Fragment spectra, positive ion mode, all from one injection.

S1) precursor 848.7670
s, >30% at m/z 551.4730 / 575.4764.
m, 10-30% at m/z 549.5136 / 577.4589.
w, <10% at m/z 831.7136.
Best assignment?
Best ion formula, uncertain: C53H102NO6+. This scan alone may not settle the call. Much of the strong signal is not assigned to this ion. Eluted at 1659 s.

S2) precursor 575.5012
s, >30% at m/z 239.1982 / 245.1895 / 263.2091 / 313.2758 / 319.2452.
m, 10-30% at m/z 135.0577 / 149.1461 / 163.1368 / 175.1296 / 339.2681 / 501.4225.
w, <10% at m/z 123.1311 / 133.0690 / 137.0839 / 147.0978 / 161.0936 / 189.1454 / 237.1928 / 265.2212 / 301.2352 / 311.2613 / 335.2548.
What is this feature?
Best ion formula, uncertain: C37H67O4+. This scan alone may not settle the call. Much of the strong signal is not assigned to this ion. Eluted at 1659 s.

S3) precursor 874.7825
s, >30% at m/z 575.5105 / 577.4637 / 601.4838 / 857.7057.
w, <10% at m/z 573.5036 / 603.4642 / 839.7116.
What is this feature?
Composition C55H104NO6+; not identified further. This scan alone may not settle the call. Much of the strong signal is not assigned to this ion. Eluted at 1660 s.

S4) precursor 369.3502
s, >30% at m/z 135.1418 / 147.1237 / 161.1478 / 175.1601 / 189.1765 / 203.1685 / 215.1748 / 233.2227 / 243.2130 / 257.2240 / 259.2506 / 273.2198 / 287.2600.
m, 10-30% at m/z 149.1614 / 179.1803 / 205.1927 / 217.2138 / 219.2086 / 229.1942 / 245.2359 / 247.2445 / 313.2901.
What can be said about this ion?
Best ion formula, uncertain: C27H45+. This scan alone may not settle the call. Much of the strong signal is not assigned to this ion. Eluted at 1663 s.

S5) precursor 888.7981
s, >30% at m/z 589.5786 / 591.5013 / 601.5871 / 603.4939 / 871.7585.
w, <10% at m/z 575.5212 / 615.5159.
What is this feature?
Best ion formula, uncertain: C56H106NO6+. Eluted at 1663 s.

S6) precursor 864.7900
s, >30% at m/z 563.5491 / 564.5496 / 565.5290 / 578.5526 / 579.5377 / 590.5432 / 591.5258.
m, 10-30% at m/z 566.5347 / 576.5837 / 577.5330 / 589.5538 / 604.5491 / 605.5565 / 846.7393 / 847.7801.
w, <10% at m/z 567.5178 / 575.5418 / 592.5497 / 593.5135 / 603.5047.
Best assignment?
Best ion formula, uncertain: C54H104NO6+. What was isolated is the M+2 isotope of that ion. Eluted at 1664 s.

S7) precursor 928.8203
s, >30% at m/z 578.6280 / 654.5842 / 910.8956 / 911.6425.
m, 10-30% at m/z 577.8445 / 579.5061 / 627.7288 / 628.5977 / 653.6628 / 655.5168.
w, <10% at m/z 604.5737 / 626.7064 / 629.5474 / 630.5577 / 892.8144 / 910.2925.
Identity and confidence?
Best ion formula, uncertain: C59H108NO6+. What was isolated is the M+2 isotope of that ion. Eluted at 1665 s.

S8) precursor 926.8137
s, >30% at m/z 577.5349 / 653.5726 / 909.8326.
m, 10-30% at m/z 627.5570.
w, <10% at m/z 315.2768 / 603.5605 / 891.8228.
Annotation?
Best ion formula, uncertain: C59H108NO6+. This scan alone may not settle the call. Estimated probability 0.84. Eluted at 1666 s.
Annotated peaks: 653.5726 C40H77O6+ | 627.5570 C38H75O6+ | 577.5349 C41H69O+

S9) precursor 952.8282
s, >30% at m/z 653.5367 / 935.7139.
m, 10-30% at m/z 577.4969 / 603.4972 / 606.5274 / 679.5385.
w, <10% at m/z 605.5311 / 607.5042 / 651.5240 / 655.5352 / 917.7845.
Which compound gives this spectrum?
Best ion formula, uncertain: C61H110NO6+. This scan alone may not settle the call. Much of the strong signal is not assigned to this ion. Eluted at 1667 s.

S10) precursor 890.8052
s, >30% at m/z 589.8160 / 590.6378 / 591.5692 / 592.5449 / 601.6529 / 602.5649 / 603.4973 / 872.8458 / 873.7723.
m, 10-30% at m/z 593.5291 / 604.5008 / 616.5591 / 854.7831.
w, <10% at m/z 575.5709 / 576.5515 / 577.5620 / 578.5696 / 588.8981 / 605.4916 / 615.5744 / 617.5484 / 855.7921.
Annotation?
Best ion formula, uncertain: C56H106NO6+. What was isolated is the M+2 isotope of that ion. Estimated probability 0.88. Eluted at 1667 s.

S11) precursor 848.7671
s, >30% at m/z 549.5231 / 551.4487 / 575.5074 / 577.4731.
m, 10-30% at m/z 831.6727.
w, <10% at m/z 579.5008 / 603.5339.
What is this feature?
Composition C53H102NO6+; not identified further. Eluted at 1669 s.

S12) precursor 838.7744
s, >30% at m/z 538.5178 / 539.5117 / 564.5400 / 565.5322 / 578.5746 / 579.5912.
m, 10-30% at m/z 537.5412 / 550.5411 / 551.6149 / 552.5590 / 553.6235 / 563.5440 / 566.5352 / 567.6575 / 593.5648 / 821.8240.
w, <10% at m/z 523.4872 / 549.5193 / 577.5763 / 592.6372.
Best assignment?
Composition C52H102NO6+; not identified further. What was isolated is the M+2 isotope of that ion. Eluted at 1669 s.

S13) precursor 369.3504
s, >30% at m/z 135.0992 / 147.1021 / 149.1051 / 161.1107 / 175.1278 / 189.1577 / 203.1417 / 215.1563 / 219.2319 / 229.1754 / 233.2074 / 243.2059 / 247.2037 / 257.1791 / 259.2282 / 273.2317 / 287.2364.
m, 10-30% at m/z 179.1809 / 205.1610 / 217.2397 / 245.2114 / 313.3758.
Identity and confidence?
Best ion formula, uncertain: C27H45+. This scan alone may not settle the call. Much of the strong signal is not assigned to this ion. Eluted at 1671 s.

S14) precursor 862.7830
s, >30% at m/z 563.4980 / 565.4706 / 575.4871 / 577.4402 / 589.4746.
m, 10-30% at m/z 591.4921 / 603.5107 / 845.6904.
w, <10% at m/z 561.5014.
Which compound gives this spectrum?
Composition C54H104NO6+; not identified further. This scan alone may not settle the call. Much of the strong signal is not assigned to this ion. Eluted at 1671 s.

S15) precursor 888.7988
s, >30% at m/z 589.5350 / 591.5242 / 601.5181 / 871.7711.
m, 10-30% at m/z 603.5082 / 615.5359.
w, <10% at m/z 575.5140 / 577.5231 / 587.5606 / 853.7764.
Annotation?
Composition C56H106NO6+; not identified further. This scan alone may not settle the call. Estimated probability 0.90. Eluted at 1671 s.
Annotated peaks: 871.7711 C56H103O6+ (loss of NH3) | 615.5359 C40H71O4+ | 601.5181 C39H69O4+ | 591.5242 C37H69NO4+• | 587.5606 C36H75O5+

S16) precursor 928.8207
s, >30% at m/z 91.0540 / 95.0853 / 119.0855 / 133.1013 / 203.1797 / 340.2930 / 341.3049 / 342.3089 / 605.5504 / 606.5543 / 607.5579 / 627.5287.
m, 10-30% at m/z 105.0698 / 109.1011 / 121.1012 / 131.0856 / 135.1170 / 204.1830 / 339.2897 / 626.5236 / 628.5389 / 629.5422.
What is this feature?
Best ion formula, uncertain: C59H108NO6+. What was isolated is the M+2 isotope of that ion. Estimated probability 0.89. Eluted at 1673 s.

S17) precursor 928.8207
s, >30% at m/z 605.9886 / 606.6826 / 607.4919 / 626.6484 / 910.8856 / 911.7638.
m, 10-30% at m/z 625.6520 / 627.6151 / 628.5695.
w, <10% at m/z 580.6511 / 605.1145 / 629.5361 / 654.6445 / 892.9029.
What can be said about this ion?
Composition C59H108NO6+; not identified further. What was isolated is the M+2 isotope of that ion. Eluted at 1674 s.

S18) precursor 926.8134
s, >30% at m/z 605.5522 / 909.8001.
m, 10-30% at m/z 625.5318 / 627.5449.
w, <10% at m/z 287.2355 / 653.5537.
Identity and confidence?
Best ion formula, uncertain: C59H108NO6+. Estimated probability 0.64. Eluted at 1675 s.
Annotated peaks: 287.2355 C20H31O+

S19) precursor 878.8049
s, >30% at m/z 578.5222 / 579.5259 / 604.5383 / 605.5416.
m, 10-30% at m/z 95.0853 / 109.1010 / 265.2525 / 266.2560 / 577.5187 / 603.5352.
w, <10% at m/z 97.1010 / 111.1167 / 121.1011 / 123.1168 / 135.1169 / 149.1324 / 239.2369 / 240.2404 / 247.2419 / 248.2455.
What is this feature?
Best ion formula, uncertain: C55H106NO6+. What was isolated is the M+2 isotope of that ion. Eluted at 1675 s.

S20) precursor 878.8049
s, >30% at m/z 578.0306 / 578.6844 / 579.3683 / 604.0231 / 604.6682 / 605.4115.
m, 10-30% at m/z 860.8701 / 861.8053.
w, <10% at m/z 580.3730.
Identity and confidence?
Best ion formula, uncertain: C55H106NO6+. What was isolated is the M+2 isotope of that ion. Eluted at 1675 s.

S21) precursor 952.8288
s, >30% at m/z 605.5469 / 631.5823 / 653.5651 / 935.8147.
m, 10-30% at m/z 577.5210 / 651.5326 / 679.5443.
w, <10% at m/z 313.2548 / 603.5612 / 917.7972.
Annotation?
Best ion formula, uncertain: C61H110NO6+. This scan alone may not settle the call. Eluted at 1675 s.

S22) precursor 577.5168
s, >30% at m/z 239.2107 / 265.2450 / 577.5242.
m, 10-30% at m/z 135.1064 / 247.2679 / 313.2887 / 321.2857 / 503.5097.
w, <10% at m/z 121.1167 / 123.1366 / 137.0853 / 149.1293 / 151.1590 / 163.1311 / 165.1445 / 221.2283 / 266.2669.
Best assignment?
Composition C37H69O4+; not identified further. This scan alone may not settle the call. Much of the strong signal is not assigned to this ion. Eluted at 1677 s.

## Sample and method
Organism or sample type: Homo sapiens
Preparation in this study: Modified Folch chloroform/methanol extraction of 25 µL plasma; reversed-phase CSH C18 LC with positive ESI on an LTQ Orbitrap Velos; Agilent 6560 IM-QTOF also used.
Run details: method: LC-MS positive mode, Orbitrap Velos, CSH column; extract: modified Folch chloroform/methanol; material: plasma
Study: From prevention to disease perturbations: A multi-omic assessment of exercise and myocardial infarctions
